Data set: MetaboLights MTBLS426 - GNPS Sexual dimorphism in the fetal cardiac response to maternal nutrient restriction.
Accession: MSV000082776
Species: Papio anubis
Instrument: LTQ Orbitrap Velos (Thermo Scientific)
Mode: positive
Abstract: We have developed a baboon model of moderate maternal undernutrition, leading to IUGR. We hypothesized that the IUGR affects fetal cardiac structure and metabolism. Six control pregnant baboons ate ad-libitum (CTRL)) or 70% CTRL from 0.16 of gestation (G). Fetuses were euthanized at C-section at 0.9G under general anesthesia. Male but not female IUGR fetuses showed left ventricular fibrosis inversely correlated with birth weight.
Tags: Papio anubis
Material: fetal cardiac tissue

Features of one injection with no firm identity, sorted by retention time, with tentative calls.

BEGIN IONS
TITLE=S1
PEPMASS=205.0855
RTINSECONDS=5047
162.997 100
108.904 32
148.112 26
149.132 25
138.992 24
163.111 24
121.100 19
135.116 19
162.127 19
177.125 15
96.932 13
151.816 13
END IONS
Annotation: No confident formula. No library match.

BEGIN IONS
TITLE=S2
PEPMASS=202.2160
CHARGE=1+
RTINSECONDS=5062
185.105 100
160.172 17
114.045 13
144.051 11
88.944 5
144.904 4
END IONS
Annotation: Ion formula probably C12H28NO+. Much of the strong signal is not assigned to this ion.

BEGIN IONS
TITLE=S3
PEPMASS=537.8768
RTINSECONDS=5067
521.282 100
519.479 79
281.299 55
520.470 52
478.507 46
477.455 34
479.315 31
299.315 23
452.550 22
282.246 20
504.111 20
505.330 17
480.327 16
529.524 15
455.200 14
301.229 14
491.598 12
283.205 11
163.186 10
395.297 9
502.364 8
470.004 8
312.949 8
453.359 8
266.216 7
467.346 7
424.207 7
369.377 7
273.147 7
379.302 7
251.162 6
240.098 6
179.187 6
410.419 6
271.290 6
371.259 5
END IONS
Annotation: Likely inorganic or metal-containing ion. This scan alone may not settle the call.

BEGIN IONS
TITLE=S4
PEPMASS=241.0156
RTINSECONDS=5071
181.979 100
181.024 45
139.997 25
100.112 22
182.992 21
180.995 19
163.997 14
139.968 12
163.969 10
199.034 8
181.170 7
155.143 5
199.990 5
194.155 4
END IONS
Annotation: Reads as calcium adduct ion (CaC4H13N2O5S+).

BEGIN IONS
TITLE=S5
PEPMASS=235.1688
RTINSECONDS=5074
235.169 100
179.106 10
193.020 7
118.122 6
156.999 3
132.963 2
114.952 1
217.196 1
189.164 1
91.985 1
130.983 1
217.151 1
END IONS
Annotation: Ion formula probably C15H23O2+. This scan alone may not settle the call.

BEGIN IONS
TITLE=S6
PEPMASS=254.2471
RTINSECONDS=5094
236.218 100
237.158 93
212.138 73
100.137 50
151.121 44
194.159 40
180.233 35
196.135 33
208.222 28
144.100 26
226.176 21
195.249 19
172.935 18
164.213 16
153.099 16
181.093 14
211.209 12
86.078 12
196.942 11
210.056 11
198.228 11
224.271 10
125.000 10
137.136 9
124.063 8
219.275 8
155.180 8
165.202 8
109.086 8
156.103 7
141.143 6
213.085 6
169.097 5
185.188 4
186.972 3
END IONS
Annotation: Ion formula probably C16H32NO+. Much of the strong signal is not assigned to this ion.

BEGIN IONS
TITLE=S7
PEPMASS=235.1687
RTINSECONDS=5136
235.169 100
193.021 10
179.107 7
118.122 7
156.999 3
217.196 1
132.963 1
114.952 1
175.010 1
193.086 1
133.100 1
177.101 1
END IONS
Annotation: Ion formula probably C15H23O2+. The call may need more than this one scan.

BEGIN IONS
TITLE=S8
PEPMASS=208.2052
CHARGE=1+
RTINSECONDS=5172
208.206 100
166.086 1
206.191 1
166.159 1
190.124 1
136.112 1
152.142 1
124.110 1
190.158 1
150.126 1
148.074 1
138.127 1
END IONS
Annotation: Ion formula probably C14H26N+.
